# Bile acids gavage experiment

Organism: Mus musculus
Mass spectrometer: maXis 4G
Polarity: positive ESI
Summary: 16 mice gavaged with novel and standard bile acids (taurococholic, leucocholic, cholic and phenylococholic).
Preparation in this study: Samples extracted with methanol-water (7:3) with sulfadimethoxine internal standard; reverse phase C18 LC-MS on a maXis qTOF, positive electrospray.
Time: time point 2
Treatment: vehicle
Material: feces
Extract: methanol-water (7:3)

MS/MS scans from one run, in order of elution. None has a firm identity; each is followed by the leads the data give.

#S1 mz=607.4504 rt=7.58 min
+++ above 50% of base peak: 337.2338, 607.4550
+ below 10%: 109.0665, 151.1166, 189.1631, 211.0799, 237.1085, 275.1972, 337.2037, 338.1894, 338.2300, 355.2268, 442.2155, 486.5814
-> Ion formula probably C34H64NaO7+. Confidence 0.55.
Peak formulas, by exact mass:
  237.1085: C11H18NaO4+
  275.1972: C16H28NaO2+
  337.2338: C18H34NaO4+
  607.4550: C34H64NaO7+ precursor

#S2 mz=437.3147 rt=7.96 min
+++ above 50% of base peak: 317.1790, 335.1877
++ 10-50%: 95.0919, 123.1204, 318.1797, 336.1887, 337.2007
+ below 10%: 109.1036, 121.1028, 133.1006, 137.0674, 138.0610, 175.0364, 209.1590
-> Ion formula probably C28H41N2O2+. Some main peaks are unassigned, so the spectrum may be mixed.

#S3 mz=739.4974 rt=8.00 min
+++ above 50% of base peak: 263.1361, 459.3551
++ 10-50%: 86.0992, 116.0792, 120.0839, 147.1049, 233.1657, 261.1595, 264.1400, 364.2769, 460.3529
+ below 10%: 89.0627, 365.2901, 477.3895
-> Likely formula C42H66N4O7 ([M+H]+, ion C42H67N4O7+). Class: Carboxylic acids and derivatives. This scan alone may not settle the call. Confidence 0.92.
Peak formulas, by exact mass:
  147.1049: C10H13N+•
  233.1657: C14H21N2O+
  261.1595: C15H21N2O2+
  263.1361: C9H19N4O5+
  364.2769: C24H34N3+
  459.3551: C23H47N4O5+
  460.3529: C27H46N3O3+
  477.3895: C25H53N2O6+

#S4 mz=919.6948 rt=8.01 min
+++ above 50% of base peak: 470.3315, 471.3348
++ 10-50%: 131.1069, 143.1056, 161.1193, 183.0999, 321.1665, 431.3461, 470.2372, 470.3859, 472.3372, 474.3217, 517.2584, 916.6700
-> Ion formula probably C56H96NaO8+. This scan alone may not settle the call. Confidence 0.78.
Peak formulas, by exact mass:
  131.1069: C7H15O2+
  143.1056: C8H15O2+
  183.0999: C8H16NaO3+
  471.3348: C26H47O7+

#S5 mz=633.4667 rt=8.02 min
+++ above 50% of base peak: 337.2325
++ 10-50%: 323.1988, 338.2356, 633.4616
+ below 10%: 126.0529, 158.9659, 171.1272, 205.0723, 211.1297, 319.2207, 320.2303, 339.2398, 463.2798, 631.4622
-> Ion formula probably C36H66NaO7+.

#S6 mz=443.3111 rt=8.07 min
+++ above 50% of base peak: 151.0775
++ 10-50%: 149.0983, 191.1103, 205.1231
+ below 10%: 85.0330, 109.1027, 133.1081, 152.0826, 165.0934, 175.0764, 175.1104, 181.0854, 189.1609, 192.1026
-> Ion formula probably C28H43O4+. This scan alone may not settle the call. Some main peaks are unassigned, so the spectrum may be mixed.

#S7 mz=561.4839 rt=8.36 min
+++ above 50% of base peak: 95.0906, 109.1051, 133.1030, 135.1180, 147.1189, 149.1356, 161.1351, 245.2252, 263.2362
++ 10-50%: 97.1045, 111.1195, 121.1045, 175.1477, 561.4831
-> Ion formula probably C36H65O4+. This spectrum alone may not be enough to confirm it. Some main peaks are unassigned, so the spectrum may be mixed.

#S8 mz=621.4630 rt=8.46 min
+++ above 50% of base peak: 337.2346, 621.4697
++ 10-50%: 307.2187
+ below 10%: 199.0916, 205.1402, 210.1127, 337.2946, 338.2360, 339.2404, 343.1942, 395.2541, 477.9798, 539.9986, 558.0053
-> Ion formula probably C35H66NaO7+. This scan alone may not settle the call. Confidence 0.78.
Peak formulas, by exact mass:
  337.2346: C18H34NaO4+
  621.4697: C35H66NaO7+ precursor

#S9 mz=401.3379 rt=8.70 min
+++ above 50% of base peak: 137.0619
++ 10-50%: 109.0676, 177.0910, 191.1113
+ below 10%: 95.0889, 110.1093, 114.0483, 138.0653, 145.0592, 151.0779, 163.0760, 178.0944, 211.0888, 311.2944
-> Ion formula probably C27H45O2+. This scan alone may not settle the call. Some main peaks are unassigned, so the spectrum may be mixed.

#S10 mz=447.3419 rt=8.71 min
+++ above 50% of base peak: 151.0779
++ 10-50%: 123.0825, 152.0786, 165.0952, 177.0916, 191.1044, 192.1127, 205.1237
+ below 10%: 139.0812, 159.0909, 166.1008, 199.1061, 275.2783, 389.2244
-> The ion is C28H47O4+. This scan alone may not settle the call. Some main peaks are unassigned, so the spectrum may be mixed.

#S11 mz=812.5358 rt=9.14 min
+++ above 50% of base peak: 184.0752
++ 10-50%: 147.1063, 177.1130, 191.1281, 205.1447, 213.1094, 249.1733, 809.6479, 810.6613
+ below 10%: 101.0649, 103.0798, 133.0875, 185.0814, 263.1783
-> Tentatively the lipid PC 36:5;O2 (C44H78NO10P, [M+H]+). Confidence 0.56.
Peak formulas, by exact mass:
  184.0752: C12H10NO+
  191.1281: C9H19O4+
  205.1447: C10H21O4+
  249.1733: C15H23NO2+•

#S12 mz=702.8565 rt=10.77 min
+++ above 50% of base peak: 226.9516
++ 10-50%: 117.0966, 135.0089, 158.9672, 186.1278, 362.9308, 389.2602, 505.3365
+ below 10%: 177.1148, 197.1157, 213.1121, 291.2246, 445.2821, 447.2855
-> Probably not a sample metabolite as such: salt cluster ion, C10H6O16F6Na9+. This scan alone may not settle the call. Confidence 0.89.

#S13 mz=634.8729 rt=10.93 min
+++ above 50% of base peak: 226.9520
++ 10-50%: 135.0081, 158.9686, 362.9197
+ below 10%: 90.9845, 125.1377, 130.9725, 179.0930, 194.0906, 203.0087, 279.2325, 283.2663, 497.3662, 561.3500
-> Likely inorganic or metal-containing ion. This scan alone may not settle the call. Confidence 0.78.

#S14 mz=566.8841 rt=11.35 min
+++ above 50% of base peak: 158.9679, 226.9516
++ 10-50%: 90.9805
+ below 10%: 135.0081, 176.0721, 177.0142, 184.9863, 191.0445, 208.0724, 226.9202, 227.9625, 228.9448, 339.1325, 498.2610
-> Likely inorganic or metal-containing ion. Confidence 0.80.

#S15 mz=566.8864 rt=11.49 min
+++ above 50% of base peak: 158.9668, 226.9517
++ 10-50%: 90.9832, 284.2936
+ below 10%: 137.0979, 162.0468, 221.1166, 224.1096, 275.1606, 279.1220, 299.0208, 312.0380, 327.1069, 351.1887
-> Likely inorganic or metal-containing ion. Confidence 0.80.

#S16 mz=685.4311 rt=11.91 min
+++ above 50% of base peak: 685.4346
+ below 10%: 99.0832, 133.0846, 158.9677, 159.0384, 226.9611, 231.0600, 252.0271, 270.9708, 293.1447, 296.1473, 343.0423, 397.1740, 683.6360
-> Ion formula probably C42H63NaO4P+. Another ion of the same compound would help confirm this.

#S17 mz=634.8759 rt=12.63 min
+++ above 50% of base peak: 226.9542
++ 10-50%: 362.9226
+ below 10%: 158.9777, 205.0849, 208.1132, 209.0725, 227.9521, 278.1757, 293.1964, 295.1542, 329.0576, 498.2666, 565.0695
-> Likely inorganic or metal-containing ion. This scan alone may not settle the call. Confidence 0.77.

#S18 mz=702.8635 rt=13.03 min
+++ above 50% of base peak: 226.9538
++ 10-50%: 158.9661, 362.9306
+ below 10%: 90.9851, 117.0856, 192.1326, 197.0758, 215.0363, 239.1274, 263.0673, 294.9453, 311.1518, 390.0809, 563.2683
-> Probably not a sample metabolite as such: salt cluster ion, C10O10F15Na6+. Confidence 0.64.

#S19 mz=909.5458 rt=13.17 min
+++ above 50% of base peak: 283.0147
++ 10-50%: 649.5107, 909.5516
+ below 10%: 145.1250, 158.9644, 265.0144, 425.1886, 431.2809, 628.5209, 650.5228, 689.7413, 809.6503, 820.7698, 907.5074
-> Likely the lipid PI 38:4 (C47H83O13P, [M+Na]+). This scan alone may not settle the call. Confidence 0.79.

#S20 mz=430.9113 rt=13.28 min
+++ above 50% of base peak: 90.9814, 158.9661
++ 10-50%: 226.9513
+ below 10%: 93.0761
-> Likely inorganic or metal-containing ion. Confidence 0.80.

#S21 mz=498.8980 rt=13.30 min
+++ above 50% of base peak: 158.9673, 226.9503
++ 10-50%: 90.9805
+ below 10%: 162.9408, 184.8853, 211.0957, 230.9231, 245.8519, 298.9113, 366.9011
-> Probably not a sample metabolite as such: salt cluster ion, C7H3O10F6Na6+. Confidence 0.96.

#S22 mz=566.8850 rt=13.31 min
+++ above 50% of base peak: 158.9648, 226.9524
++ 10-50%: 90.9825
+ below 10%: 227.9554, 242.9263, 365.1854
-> Likely inorganic or metal-containing ion. Confidence 0.80.

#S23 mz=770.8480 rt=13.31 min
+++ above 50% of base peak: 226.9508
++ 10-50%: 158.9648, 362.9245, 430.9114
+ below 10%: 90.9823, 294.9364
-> Probably not a sample metabolite as such: salt cluster ion, C11H7O18F6Na10+. This scan alone may not settle the call. Confidence 0.88.

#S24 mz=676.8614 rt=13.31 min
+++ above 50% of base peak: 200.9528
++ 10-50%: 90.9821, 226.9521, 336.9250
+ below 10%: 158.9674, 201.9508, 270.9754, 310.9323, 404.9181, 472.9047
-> Likely inorganic or metal-containing ion. Confidence 0.80.

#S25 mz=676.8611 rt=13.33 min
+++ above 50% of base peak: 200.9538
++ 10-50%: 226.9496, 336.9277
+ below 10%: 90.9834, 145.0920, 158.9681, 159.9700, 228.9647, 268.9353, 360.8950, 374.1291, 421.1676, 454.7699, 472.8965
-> Likely inorganic or metal-containing ion. Confidence 0.80.
